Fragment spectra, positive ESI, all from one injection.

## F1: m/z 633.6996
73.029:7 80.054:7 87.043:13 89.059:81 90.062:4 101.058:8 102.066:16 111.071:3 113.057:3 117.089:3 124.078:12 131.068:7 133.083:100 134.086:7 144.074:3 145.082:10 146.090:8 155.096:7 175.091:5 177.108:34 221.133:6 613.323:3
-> By mass alone: 124.078 C7H10NO+, 89.059 C4H9O2+, 87.043 C4H7O2+. Formula: undetermined. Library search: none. Elutes at 263 s.

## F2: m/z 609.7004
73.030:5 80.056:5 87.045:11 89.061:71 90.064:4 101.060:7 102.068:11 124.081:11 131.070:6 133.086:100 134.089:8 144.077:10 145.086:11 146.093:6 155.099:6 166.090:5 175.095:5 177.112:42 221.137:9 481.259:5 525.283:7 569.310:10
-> By mass alone: 89.061 C4H9O2+, 87.045 C4H7O2+. Formula: undetermined. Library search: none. Elutes at 260 s.

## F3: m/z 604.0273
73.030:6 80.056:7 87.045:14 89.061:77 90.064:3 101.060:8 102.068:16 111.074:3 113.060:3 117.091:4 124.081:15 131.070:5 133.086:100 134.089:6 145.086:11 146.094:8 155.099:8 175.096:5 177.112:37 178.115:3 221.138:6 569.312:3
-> By mass alone: 89.061 C4H9O2+, 87.045 C4H7O2+, 73.030 C3H5O2+. Formula: undetermined. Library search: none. Elutes at 260 s.

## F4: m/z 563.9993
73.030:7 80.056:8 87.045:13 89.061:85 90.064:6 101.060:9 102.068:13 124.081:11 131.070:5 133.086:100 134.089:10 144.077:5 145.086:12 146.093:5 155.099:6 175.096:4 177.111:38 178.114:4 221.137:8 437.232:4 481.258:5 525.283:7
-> By mass alone: 89.061 C4H9O2+, 87.045 C4H7O2+, 73.030 C3H5O2+. Formula: undetermined. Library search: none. Elutes at 256 s.

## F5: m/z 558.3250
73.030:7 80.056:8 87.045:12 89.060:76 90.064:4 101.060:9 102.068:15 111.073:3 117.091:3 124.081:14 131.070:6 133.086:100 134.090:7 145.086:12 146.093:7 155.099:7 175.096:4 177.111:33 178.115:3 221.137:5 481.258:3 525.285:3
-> By mass alone: 89.060 C4H9O2+, 87.045 C4H7O2+, 73.030 C3H5O2+. Formula: undetermined. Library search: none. Elutes at 256 s.

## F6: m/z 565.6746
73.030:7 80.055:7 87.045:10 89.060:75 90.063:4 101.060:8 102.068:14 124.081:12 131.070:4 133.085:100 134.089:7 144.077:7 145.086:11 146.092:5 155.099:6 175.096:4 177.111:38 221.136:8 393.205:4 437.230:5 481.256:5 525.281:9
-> By mass alone: 89.060 C4H9O2+, 87.045 C4H7O2+, 73.030 C3H5O2+. Formula: undetermined. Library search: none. Elutes at 257 s.

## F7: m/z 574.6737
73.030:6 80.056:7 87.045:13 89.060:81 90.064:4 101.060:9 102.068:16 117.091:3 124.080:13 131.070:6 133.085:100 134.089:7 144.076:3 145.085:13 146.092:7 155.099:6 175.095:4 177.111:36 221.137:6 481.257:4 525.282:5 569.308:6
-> By mass alone: 89.060 C4H9O2+, 87.045 C4H7O2+, 73.030 C3H5O2+. Formula: undetermined. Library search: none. Elutes at 257 s.

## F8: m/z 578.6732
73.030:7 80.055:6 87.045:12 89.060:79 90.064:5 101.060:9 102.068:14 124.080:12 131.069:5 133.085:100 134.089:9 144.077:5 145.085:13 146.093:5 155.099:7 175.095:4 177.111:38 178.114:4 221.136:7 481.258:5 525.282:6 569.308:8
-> By mass alone: 89.060 C4H9O2+, 87.045 C4H7O2+, 73.030 C3H5O2+. Formula: undetermined. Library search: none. Elutes at 258 s.

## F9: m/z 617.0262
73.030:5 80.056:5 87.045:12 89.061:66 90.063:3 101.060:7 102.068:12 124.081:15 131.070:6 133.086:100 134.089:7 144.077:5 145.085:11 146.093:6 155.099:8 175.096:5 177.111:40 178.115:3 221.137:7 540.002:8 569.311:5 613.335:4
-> By mass alone: 89.061 C4H9O2+, 87.045 C4H7O2+. Formula: undetermined. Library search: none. Elutes at 261 s.

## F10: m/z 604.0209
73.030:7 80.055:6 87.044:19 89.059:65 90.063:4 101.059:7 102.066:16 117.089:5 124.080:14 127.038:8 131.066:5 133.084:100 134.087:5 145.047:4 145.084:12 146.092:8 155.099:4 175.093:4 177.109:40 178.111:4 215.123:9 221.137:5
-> By mass alone: 146.092 C5H12N3O2+, 89.059 C4H9O2+, 87.044 C4H7O2+. Formula: undetermined. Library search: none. Elutes at 262 s.

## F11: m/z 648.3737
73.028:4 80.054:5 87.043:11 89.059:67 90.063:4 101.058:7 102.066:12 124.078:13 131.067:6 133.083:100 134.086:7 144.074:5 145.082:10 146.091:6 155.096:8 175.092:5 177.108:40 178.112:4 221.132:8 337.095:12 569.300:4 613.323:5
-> By mass alone: 89.059 C4H9O2+, 87.043 C4H7O2+. Formula: undetermined. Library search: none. Elutes at 263 s.

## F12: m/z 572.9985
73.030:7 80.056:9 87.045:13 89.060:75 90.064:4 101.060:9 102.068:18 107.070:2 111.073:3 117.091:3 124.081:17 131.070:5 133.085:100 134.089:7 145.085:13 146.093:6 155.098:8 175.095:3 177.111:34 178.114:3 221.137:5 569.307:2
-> By mass alone: 89.060 C4H9O2+, 87.045 C4H7O2+, 73.030 C3H5O2+. Formula: undetermined. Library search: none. Elutes at 257 s.

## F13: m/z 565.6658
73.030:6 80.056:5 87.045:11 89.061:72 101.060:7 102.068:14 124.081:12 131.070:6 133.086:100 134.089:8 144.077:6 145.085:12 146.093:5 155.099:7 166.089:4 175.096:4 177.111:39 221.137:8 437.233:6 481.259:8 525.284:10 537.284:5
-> By mass alone: 89.061 C4H9O2+, 87.045 C4H7O2+, 73.030 C3H5O2+. Formula: undetermined. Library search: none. Elutes at 256 s.

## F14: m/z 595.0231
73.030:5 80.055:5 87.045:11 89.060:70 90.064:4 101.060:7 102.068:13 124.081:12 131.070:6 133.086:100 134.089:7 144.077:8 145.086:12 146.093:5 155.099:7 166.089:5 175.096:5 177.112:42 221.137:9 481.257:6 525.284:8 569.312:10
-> By mass alone: 89.060 C4H9O2+, 87.045 C4H7O2+. Formula: undetermined. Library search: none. Elutes at 259 s.

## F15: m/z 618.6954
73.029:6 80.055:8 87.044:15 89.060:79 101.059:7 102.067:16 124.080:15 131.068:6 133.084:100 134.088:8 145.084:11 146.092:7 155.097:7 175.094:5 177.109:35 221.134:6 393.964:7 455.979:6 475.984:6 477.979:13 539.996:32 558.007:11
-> By mass alone: 89.060 C4H9O2+, 87.044 C4H7O2+, 73.029 C3H5O2+. Formula: undetermined. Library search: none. Elutes at 261 s.

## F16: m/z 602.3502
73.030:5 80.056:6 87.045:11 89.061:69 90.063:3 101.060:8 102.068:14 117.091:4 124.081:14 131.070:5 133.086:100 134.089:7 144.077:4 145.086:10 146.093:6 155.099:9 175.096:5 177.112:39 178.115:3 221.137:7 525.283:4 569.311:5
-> By mass alone: 89.061 C4H9O2+, 87.045 C4H7O2+. Formula: undetermined. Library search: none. Elutes at 259 s.

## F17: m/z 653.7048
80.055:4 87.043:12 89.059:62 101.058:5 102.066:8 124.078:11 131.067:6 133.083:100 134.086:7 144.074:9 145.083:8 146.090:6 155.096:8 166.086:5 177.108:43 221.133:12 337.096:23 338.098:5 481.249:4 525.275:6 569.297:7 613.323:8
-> By mass alone: 89.059 C4H9O2+, 87.043 C4H7O2+. Formula: undetermined. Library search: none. Elutes at 264 s.

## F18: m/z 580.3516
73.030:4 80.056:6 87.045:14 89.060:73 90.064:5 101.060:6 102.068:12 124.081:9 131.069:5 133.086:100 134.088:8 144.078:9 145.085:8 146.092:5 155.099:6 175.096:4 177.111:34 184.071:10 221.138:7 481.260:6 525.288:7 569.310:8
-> By mass alone: 89.060 C4H9O2+, 87.045 C4H7O2+. Formula: undetermined. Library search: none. Elutes at 259 s.

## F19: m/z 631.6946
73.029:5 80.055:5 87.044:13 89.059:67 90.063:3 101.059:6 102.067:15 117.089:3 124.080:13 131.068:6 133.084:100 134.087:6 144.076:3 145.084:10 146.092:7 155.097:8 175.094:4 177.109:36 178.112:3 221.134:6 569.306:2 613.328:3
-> By mass alone: 89.059 C4H9O2+, 87.044 C4H7O2+. Formula: undetermined. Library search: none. Elutes at 262 s.

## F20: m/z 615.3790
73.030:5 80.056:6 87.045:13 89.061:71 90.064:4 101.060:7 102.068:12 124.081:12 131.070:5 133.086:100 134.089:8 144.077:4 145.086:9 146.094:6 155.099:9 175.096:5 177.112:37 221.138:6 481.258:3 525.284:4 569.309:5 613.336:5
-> By mass alone: 89.061 C4H9O2+, 87.045 C4H7O2+. Formula: undetermined. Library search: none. Elutes at 261 s.

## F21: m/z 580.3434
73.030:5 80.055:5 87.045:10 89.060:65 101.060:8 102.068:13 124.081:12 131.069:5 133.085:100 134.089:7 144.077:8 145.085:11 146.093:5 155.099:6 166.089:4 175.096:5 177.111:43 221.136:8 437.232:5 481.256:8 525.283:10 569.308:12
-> By mass alone: 89.060 C4H9O2+, 87.045 C4H7O2+. Formula: undetermined. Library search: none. Elutes at 257 s.

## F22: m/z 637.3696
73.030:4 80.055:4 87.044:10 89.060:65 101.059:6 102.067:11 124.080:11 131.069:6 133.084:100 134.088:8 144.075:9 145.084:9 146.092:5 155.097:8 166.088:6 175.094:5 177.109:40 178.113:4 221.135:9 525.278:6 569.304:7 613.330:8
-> By mass alone: 89.060 C4H9O2+, 87.044 C4H7O2+. Formula: undetermined. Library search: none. Elutes at 262 s.

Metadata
Species: Homo sapiens
Mass spectrometer: maXis
Preparation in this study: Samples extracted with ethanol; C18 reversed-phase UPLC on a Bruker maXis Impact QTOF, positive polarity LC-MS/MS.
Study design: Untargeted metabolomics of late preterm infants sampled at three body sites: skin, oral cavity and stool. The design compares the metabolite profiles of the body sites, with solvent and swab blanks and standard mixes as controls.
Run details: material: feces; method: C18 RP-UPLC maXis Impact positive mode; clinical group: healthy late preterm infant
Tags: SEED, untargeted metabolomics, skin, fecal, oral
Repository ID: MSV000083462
